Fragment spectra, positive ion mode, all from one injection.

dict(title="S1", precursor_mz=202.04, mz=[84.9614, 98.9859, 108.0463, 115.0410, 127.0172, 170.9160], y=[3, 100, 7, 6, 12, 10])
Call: Reads as inorganic or metal-containing ion. This scan alone may not settle the call. Confidence 0.78. It comes off at 4.9 min.

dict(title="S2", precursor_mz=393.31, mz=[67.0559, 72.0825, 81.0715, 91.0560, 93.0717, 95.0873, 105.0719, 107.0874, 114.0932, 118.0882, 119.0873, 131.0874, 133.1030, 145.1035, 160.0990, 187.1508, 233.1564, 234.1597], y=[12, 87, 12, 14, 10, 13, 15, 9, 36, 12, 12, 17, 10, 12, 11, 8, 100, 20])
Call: Reads as siloxane background ion. This scan alone may not settle the call. Confidence 0.92. It comes off at 13.5 min.

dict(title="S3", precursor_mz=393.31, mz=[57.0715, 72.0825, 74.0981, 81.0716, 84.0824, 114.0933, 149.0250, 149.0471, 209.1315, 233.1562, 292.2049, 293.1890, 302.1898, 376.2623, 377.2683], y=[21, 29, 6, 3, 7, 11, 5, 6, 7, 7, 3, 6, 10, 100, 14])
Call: Reads as siloxane background ion. This scan alone may not settle the call. Confidence 0.93. It comes off at 13.9 min.

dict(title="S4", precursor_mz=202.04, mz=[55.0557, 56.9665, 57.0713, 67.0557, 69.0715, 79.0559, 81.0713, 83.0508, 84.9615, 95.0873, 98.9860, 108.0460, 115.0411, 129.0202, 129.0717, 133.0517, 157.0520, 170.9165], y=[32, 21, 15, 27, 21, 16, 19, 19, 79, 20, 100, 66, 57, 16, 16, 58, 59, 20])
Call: Reads as inorganic or metal-containing ion. This scan alone may not settle the call. Confidence 0.78. It comes off at 6.8 min.

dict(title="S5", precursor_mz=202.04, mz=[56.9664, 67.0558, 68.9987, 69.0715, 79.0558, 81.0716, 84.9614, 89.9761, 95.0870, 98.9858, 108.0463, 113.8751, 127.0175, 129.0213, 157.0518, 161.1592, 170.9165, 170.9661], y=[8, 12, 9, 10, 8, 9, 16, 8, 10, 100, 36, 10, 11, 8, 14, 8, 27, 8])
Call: Reads as inorganic or metal-containing ion. This scan alone may not settle the call. Confidence 0.78. It comes off at 5.4 min.

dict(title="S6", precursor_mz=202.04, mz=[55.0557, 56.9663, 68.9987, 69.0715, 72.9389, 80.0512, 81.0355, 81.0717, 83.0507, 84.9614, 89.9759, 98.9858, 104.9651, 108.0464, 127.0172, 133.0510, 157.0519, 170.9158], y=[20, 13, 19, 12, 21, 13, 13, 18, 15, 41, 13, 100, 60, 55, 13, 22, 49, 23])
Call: Reads as inorganic or metal-containing ion. This scan alone may not settle the call. Confidence 0.78. It comes off at 6.1 min.

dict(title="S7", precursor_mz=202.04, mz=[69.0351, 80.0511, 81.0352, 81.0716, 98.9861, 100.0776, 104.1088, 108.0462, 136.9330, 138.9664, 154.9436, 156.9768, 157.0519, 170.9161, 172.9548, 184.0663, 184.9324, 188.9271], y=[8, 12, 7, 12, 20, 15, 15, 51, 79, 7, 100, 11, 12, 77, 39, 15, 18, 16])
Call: Reads as inorganic or metal-containing ion. This scan alone may not settle the call. Confidence 0.78. It comes off at 3.2 min.

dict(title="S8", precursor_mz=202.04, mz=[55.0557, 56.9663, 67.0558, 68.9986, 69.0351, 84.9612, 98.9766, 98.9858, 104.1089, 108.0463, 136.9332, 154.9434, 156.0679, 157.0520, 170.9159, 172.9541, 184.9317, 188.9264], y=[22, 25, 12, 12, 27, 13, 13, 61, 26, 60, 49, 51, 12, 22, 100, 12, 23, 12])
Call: Reads as inorganic or metal-containing ion. This scan alone may not settle the call. Confidence 0.78. It comes off at 3.8 min.

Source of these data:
Listed for the study as a whole: Bacteria, Fungi
Instrument: Q Exactive Plus
Study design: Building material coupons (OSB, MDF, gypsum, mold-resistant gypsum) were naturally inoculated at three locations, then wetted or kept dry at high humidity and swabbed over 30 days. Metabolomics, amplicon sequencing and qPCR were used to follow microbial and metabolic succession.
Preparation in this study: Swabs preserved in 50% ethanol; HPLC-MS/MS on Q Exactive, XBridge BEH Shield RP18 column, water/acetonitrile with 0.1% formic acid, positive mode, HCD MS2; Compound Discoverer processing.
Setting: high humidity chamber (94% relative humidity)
Material: building material coupon swab
Title: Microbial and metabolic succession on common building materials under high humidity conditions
